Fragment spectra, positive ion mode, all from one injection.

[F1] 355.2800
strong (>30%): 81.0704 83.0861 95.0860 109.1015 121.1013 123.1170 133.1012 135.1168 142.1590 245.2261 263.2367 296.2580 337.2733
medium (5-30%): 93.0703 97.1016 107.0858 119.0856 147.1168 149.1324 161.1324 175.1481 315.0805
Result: By mass alone: 149.1324 C11H17+, 147.1168 C11H15+, 142.1590 C9H20N+, 135.1168 C10H15+, 133.1012 C10H13+, 123.1170 C9H15+, 119.0856 C9H11+, 109.1015 C8H13+, 107.0858 C8H11+, 97.1016 C7H13+, 95.0860 C7H11+, 93.0703 C7H9+, 83.0861 C6H11+, 81.0704 C6H9+. Retention time: 5.1 min.

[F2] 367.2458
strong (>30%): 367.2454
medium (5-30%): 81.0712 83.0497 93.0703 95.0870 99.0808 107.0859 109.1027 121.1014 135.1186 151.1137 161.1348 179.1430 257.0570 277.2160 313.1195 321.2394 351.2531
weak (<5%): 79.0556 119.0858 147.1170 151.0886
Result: Likely formula C19H36O5 ([M+Na]+, ion C19H36NaO5+). Retention time: 5.1 min.
Peak assignments: 83.0497 C5H7O+; 93.0703 C7H9+; 99.0808 C6H11O+; 107.0859 C8H11+; 119.0858 C9H11+; 147.1170 C11H15+; 179.1430 C12H19O+ (C7H17NaO4 lost); 321.2394 C18H34NaO3+ (CH2O2 lost); 367.2454 C19H36NaO5+ precursor

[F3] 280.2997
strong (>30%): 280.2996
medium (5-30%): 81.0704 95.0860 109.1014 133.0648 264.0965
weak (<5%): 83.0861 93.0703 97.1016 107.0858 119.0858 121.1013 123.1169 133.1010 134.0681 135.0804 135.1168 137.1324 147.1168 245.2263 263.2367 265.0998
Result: Ion formula probably C19H38N+. Retention time: 5.1 min.

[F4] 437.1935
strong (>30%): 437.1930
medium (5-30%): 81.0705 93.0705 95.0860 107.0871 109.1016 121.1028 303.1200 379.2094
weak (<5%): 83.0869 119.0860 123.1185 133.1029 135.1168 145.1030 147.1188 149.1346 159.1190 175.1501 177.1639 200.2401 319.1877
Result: Ion formula probably C24H30NaO6+. A better scan would help confirm this. Retention time: 5.1 min.

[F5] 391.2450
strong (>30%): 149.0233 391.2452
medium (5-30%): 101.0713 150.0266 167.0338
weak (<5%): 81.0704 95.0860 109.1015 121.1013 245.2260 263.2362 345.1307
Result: Ion formula probably C21H36NaO5+. Retention time: 5.2 min.
Peak assignments: 95.0860 C7H11+; 149.0233 C8H5O3+; 167.0338 C8H7O4+; 391.2452 C21H36NaO5+ precursor

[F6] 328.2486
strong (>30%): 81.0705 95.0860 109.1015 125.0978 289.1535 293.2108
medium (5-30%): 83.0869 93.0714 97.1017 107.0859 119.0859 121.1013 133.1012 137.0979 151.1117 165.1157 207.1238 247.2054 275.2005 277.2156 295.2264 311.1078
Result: Ion formula probably C18H34NO4+. Retention time: 5.2 min.

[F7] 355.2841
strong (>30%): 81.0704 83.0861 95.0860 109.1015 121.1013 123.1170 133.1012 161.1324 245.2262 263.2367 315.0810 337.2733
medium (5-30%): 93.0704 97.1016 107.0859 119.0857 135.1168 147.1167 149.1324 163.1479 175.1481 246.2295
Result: Likely formula C21H38O4 ([M+H]+, ion C21H39O4+). Retention time: 5.2 min.
Peak assignments: 81.0704 C6H9+; 83.0861 C6H11+; 93.0704 C7H9+; 95.0860 C7H11+; 97.1016 C7H13+; 107.0859 C8H11+; 109.1015 C8H13+; 119.0857 C9H11+; 123.1170 C9H15+; 133.1012 C10H13+; 135.1168 C10H15+; 147.1167 C11H15+; 149.1324 C11H17+; 161.1324 C12H17+ (C9H22O4 lost); 163.1479 C12H19+ (C9H20O4 lost); 175.1481 C13H19+ (C8H20O4 lost); 245.2262 C18H29+ (C3H10O4 lost); 263.2367 C18H31O+ (C3H8O3 lost); 337.2733 C21H37O3+ (H2O lost)

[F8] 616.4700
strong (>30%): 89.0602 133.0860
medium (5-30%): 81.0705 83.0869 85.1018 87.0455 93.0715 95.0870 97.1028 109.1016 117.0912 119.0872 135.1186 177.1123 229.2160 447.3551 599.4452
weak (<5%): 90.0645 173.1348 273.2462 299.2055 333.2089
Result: By mass alone: 109.1016 C8H13+, 89.0602 C4H9O2+, 85.1018 C6H13+, 81.0705 C6H9+. Retention time: 5.2 min.

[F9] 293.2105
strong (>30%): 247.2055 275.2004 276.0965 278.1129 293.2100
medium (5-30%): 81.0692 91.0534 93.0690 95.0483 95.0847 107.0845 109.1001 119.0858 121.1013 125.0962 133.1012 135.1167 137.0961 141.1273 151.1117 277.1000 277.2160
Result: Ion formula C18H29O3+; adduct and structure open. Retention time: 5.2 min.
Peak assignments: 81.0692 C6H9+; 91.0534 C7H7+; 93.0690 C7H9+; 95.0483 C6H7O+ (C12H22O2 lost); 119.0858 C9H11+ (C9H18O3 lost); 125.0962 C8H13O+ (C10H16O2 lost); 133.1012 C10H13+ (C8H16O3 lost); 135.1167 C10H15+ (C8H14O3 lost); 137.0961 C9H13O+ (C9H16O2 lost); 141.1273 C9H17O+ (C9H12O2 lost); 151.1117 C10H15O+ (C8H14O2 lost); 247.2055 C17H27O+ (CH2O2 lost); 275.2004 C18H27O2+ (H2O lost); 293.2100 C18H29O3+ precursor

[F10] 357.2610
strong (>30%): 81.0705 83.0869 93.0713 95.0860 97.1016 107.0860 109.1014 119.0872 121.1013 135.1170 177.1641 317.2085 329.1725 341.1183 342.1133
medium (5-30%): 79.0550 123.1170 125.0964 133.1013 149.1324 317.1021 339.1440
Result: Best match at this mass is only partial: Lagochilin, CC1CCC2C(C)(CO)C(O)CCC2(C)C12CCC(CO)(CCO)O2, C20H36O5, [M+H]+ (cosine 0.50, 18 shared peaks). By mass alone: 149.1324 C11H17+, 135.1170 C10H15+, 133.1013 C10H13+, 123.1170 C9H15+, 109.1014 C8H13+, 107.0860 C8H11+, 97.1016 C7H13+, 95.0860 C7H11+, 81.0705 C6H9+, 79.0550 C6H7+. Retention time: 5.2 min.

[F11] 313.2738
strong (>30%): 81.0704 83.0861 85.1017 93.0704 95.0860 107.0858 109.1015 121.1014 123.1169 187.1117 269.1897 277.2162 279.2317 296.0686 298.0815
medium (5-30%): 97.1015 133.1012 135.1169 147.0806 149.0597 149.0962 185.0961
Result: By mass alone: 123.1169 C9H15+, 109.1015 C8H13+, 107.0858 C8H11+, 97.1015 C7H13+, 95.0860 C7H11+, 93.0704 C7H9+, 85.1017 C6H13+, 83.0861 C6H11+, 81.0704 C6H9+. Retention time: 5.2 min.

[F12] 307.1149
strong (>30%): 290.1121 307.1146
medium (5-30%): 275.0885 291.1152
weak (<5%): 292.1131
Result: Tentative formulas, best first: C20H19OS+ (score 0.21, explains 60%). Retention time: 5.3 min.

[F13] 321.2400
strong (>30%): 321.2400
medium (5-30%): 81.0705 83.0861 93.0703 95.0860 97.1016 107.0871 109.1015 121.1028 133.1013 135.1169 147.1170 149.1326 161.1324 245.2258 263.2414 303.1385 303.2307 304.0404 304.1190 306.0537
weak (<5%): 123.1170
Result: Ion formula probably C18H34NaO3+. A better scan would help confirm this. Retention time: 5.3 min.
Peak assignments: 81.0705 C6H9+; 83.0861 C6H11+; 93.0703 C7H9+; 95.0860 C7H11+; 97.1016 C7H13+; 109.1015 C8H13+; 123.1170 C9H15+ (C9H19NaO3 lost); 133.1013 C10H13+ (C8H21NaO3 lost); 135.1169 C10H15+ (C8H19NaO3 lost); 147.1170 C11H15+ (C7H19NaO3 lost); 149.1326 C11H17+ (C7H17NaO3 lost); 161.1324 C12H17+ (C6H17NaO3 lost); 303.2307 C18H32NaO2+ (H2O lost); 321.2400 C18H34NaO3+ precursor

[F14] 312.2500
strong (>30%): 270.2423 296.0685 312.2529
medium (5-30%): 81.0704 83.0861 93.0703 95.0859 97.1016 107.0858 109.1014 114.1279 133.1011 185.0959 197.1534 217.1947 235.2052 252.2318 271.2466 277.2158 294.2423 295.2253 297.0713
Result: Mass differences fit NH3 to 295.2253. By mass alone: 114.1279 C7H16N+, 109.1014 C8H13+, 107.0858 C8H11+, 97.1016 C7H13+, 95.0859 C7H11+, 93.0703 C7H9+, 83.0861 C6H11+, 81.0704 C6H9+. Retention time: 5.3 min.

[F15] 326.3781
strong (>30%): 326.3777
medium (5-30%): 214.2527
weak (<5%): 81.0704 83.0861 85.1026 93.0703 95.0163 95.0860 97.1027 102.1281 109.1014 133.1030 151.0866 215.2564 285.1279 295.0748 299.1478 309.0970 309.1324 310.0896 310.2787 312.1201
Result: Ion formula probably C22H48N+. This spectrum alone may not be enough to confirm it. Retention time: 5.3 min.
Peak assignments: 83.0861 C6H11+; 102.1281 C6H16N+; 214.2527 C14H32N+ (C8H16 lost); 326.3777 C22H48N+ precursor

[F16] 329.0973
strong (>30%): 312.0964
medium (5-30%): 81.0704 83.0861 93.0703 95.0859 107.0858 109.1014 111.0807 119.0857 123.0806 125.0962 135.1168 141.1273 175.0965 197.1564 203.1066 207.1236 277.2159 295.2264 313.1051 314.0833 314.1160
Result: Tentative formulas, best first: C13H17N2O8+ (score 0.16, explains 72%). By mass alone: 119.0857 C9H11+, 109.1014 C8H13+, 107.0858 C8H11+, 95.0859 C7H11+, 93.0703 C7H9+, 83.0861 C6H11+, 81.0704 C6H9+. Retention time: 5.3 min.

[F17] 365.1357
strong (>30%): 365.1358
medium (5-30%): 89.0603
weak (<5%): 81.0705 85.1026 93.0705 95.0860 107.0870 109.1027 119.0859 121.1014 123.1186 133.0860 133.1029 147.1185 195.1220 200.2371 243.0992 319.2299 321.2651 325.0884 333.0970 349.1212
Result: Ion formula probably C20H22NaO5+. Retention time: 5.3 min.

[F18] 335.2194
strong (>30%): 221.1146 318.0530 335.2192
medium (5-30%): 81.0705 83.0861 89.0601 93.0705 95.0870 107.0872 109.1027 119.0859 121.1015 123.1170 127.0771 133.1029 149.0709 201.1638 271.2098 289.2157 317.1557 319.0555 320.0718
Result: Ion formula C18H32NaO4+; adduct and structure open. A better scan would help confirm this. Retention time: 5.3 min.

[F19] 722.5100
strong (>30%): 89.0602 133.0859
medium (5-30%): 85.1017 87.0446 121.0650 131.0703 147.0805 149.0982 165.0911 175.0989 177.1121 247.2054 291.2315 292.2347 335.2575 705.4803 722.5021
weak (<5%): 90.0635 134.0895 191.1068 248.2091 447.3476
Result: [M+NH4]+ of C37H68O12; a weak lead is CCCCCCCCCc1ccc(OCCOCCOCCOCCOCCOCCOCCOCCOCCOCCOCCO)cc1 or something close to it. Retention time: 5.4 min.
Possible structures for C37H68O12 [M+NH4]+ (probability): CCCCCCCCCc1ccc(OCCOCCOCCOCCOCCOCCOCCOCCOCCOCCOCCO)cc1, p=0.34; CCCCCCC(C)(C)c1ccc(OCCOCCOCCOCCOCCOCCOCCOCCOCCOCCOCCO)cc1, p=0.09; CCC(C)CCC(CC)c1ccc(OCCOCCOCCOCCOCCOCCOCCOCCOCCOCCOCCO)cc1, p=0.04; something else, p=0.53
Peak assignments: 85.1017 C6H13+; 87.0446 C4H7O2+; 89.0602 C4H9O2+; 121.0650 C8H9O+; 131.0703 C6H11O3+; 133.0859 C6H13O3+; 147.0805 C10H11O+; 165.0911 C10H13O2+; 177.1121 C8H17O4+; 191.1068 C12H15O2+; 247.2054 C17H27O+; 291.2315 C19H31O2+; 335.2575 C21H35O3+; 705.4803 C37H69O12+ (NH3 lost); 722.5021 C37H72NO12+ precursor

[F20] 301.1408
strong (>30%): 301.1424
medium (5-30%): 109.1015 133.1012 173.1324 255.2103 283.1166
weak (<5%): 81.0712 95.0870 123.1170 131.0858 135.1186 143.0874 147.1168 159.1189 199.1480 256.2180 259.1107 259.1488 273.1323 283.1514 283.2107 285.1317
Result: Ion formula probably C16H22NaO4+. A better scan would help confirm this. Retention time: 5.4 min.

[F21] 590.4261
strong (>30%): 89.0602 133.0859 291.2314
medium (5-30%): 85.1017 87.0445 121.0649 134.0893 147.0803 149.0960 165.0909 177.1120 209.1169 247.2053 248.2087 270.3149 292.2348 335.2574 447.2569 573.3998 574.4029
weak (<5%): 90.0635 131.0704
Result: [M+NH4]+ of C31H56O9; a weak lead is CCCCCCCCCc1ccc(OCCOCCOCCOCCOCCOCCOCCOCCO)cc1 or something close to it. Retention time: 5.4 min.
Possible structures for C31H56O9 [M+NH4]+ (probability): CCCCCCCCCc1ccc(OCCOCCOCCOCCOCCOCCOCCOCCO)cc1, p=0.30; CCCCCCC(C)(C)c1ccc(OCCOCCOCCOCCOCCOCCOCCOCCO)cc1, p=0.20; something else, p=0.50
Peak assignments: 85.1017 C6H13+; 87.0445 C4H7O2+; 121.0649 C8H9O+; 131.0704 C6H11O3+; 147.0803 C10H11O+; 149.0960 C10H13O+; 165.0909 C10H13O2+; 209.1169 C12H17O3+; 247.2053 C17H27O+; 270.3149 C18H40N+; 291.2314 C19H31O2+; 447.2569 C22H39O9+ (C9H21N lost); 573.3998 C31H57O9+ (NH3 lost)

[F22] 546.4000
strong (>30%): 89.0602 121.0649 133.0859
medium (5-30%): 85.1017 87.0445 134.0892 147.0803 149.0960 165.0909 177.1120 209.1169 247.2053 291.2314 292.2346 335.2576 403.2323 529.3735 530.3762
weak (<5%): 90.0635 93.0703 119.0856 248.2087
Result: [M+NH4]+ of C29H52O8; a weak lead is CCCCCCCCCc1ccc(OCCOCCOCCOCCOCCOCCOCCO)cc1 or something close to it. Class: Benzene and substituted derivatives. Retention time: 5.4 min.
Possible structures for C29H52O8 [M+NH4]+ (probability): CCCCCCCCCc1ccc(OCCOCCOCCOCCOCCOCCOCCO)cc1, p=0.22; CCCCCCC(C)(C)c1ccc(OCCOCCOCCOCCOCCOCCOCCO)cc1, p=0.18; something else, p=0.60
Peak assignments: 85.1017 C6H13+; 87.0445 C4H7O2+; 93.0703 C7H9+; 119.0856 C9H11+; 121.0649 C8H9O+; 147.0803 C10H11O+; 149.0960 C10H13O+; 165.0909 C10H13O2+; 209.1169 C12H17O3+; 247.2053 C17H27O+; 291.2314 C19H31O2+; 403.2323 C20H35O8+ (C9H21N lost); 529.3735 C29H53O8+ (NH3 lost)

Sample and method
Organism listed for the study: Homo sapiens
MS platform: Q Exactive
Preparation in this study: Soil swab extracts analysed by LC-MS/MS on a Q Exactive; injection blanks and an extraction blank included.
Sample metadata: material: soil beneath corpse left hip; health: post rupture; treatment: corpse decomposition; time: 12 days since placement; setting: pine forest
Project: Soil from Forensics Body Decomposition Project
